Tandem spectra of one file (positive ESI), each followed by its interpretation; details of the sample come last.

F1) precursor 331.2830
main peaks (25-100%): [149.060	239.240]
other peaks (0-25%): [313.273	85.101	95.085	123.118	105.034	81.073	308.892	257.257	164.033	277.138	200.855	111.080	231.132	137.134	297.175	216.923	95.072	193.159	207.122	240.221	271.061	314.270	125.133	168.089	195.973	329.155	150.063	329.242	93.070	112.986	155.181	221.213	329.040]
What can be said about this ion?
Best ion formula, uncertain: C19H39O4+. Observed at 7.0 min.

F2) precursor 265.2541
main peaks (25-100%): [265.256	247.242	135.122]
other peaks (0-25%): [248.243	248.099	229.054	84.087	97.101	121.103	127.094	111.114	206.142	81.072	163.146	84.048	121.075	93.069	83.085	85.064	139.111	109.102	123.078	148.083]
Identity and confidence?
Small ions: 109.102 C8H13+, 97.101 C7H13+. Observed at 7.1 min.

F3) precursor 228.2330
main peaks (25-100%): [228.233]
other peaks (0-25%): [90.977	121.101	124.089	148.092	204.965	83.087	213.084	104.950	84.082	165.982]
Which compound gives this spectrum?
Best ion formula, uncertain: C14H30NO+. A better scan would help confirm this. Observed at 7.1 min.

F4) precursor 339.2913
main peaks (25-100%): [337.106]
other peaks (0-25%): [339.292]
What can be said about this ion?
Best ion formula, uncertain: C21H39O3+. A better scan would help confirm this. Some main peaks are unassigned, so the spectrum may be mixed. Observed at 7.2 min.

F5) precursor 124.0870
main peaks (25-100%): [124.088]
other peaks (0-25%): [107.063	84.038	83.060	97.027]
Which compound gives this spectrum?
Composition C6H10N3+; not identified further. Observed at 7.2 min.

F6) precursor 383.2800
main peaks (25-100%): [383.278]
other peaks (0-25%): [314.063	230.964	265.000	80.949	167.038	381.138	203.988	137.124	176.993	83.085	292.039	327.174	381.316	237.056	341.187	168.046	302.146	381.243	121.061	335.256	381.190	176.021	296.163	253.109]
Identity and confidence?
Best ion formula, uncertain: C22H39O5+. A better scan would help confirm this. Observed at 7.2 min.

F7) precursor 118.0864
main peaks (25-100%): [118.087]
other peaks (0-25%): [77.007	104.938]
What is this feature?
Best ion formula, uncertain: C5H12NO2+. Possibly formed in the source. Observed at 7.3 min.

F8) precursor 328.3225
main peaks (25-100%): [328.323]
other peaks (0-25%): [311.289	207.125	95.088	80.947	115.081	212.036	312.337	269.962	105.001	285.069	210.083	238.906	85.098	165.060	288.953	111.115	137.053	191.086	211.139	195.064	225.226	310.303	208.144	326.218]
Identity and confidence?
Composition C20H42NO2+; not identified further. A better scan would help confirm this. Observed at 7.3 min.

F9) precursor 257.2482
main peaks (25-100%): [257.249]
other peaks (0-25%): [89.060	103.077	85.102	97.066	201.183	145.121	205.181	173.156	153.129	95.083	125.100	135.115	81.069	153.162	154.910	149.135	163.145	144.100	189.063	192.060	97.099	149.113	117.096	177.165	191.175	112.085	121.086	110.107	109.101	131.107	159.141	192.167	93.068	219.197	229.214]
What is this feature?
Composition C16H33O2+; not identified further. Observed at 7.5 min.

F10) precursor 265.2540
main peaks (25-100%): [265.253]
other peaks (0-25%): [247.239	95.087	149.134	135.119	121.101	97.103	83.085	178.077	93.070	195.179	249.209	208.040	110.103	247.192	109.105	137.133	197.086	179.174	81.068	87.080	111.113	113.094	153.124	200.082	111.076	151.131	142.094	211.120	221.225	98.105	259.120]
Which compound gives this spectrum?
Composition C18H33O+; not identified further. Observed at 7.6 min.

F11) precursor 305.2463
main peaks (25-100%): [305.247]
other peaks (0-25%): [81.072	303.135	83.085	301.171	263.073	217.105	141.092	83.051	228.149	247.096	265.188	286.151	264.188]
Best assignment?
Best ion formula, uncertain: C20H33O2+. A better scan would help confirm this. Observed at 7.6 min.

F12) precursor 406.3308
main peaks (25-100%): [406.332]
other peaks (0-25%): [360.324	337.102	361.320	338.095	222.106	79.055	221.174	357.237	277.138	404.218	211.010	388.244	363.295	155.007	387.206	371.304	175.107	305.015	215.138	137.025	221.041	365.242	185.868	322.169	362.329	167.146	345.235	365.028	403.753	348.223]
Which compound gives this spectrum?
Best ion formula, uncertain: C25H44NO3+. Observed at 7.6 min.

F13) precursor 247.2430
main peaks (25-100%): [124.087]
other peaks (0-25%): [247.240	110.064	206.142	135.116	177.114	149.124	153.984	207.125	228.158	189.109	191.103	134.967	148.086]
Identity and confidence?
Best ion formula, uncertain: C18H31+. A better scan would help confirm this. Some main peaks are unassigned, so the spectrum may be mixed. Observed at 7.6 min.

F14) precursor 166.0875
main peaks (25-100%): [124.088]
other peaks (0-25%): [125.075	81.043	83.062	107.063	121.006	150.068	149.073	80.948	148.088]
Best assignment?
Candidate ion formulas, none certain: C9H12NO2+ 0.35. Observed at 7.6 min.

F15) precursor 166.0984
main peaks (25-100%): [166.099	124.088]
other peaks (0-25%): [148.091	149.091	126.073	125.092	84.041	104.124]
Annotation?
Likely formula C8H11N3O ([M+H]+, ion C8H12N3O+). A better scan would help confirm this. Observed at 7.6 min.
Structure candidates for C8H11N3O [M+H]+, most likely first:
  N-(2,5-dimethylpyrimidin-4-yl)acetamide, CC(=O)Nc1nc(C)ncc1C (in silico) (7%)
  CC(=O)Nc1cnc(C)nc1C (in silico) (3%)
  CC(=O)Nc1nc(C)cnc1C (in silico) (3%)
  not listed (87%)
Fragment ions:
  124.088 C6H10N3+ (loss of C2H2O)
  166.099 C8H12N3O+ (precursor)

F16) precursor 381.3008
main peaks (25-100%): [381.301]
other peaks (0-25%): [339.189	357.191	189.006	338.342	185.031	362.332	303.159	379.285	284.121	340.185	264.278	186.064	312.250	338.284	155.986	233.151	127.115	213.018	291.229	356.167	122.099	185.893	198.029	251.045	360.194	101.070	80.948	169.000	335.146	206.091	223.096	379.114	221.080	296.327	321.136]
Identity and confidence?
Best ion formula, uncertain: C23H41O4+. A better scan would help confirm this. Observed at 7.7 min.

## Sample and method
Organism: Homo sapiens
MS platform: impact
Material: feces
Method: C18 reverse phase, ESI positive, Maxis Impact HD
Extract: ethanol-water (9:1)
Time: day 24
Clinical group: healthy
Title: Malawi Legume Study
MassIVE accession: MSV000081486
